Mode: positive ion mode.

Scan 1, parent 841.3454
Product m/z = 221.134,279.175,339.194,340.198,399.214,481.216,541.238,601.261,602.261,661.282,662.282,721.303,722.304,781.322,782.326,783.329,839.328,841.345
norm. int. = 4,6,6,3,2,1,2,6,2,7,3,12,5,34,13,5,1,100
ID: Neutral losses: C2H4O2 to 781.322, C6H12O6 to 661.282. No formula scored well. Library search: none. RT 341 s.

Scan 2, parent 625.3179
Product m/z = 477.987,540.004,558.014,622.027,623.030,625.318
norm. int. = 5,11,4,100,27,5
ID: Ion formula probably C30H50NaO12+. This scan alone may not settle the call. Much of the strong signal is not assigned to this ion. RT 350 s.

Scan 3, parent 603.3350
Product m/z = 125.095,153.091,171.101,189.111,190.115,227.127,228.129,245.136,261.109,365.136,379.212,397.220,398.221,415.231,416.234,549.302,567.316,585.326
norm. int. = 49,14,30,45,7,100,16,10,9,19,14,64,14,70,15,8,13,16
ann = C8H13O+,C9H13O2+,C9H15O3+,C9H17O4+,-,C12H19O4+,-,C19H17+,-,-,C21H31O6+,C21H33O7+,-,C21H35O8+,-,C30H45O9+,C30H47O10+,C30H49O11+
ID: Ion formula probably C30H51O12+. RT 349 s.

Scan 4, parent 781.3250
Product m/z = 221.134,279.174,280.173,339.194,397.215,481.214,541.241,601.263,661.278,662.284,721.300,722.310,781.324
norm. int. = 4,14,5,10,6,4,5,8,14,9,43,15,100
ann = C17H17+,-,-,-,-,-,-,C30H42NaO11+,-,-,C34H50NaO15+,-,C36H54NaO17+ precursor
ID: Likely formula C36H54O17 ([M+Na]+, ion C36H54NaO17+). This scan alone may not settle the call. RT 344 s.

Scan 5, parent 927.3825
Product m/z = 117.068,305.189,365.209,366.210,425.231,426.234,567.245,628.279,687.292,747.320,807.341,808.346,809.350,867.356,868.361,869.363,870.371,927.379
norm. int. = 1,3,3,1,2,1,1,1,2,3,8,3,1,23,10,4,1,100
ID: Neutral losses: C2H4O2 to 867.356, C6H12O6 to 747.320. No formula scored well. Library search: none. RT 351 s.

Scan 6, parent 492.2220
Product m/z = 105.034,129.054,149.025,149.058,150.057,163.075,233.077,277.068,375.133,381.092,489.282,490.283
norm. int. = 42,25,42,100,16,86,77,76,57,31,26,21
ann = C7H5O+,C6H9O3+,C8H5O3+,C9H9O2+,-,C10H11O2+,-,-,-,-,-,-
ID: Ion formula probably C25H34NO9+. Another ion of the same compound would help confirm this. RT 345 s.

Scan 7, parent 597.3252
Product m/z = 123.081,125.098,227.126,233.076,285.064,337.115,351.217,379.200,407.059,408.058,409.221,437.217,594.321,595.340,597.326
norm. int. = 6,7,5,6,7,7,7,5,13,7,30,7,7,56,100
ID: Ion formula C29H50NaO11+; adduct and structure open. This scan alone may not settle the call. RT 345 s.

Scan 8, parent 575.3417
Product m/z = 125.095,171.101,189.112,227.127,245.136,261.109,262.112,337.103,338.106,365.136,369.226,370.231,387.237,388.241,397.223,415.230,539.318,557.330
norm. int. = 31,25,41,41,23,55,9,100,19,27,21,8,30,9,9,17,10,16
ann = C8H13O+,C9H15O3+,C9H17O4+,C12H19O4+,C12H21O5+,-,-,-,-,-,C20H33O6+,-,C20H35O7+,-,C21H33O7+,C21H35O8+,C29H47O9+,C29H49O10+
ID: Ion formula probably C29H51O11+. RT 343 s.

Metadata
Organism or sample type: Homo sapiens
Mass spectrometer: maXis
Preparation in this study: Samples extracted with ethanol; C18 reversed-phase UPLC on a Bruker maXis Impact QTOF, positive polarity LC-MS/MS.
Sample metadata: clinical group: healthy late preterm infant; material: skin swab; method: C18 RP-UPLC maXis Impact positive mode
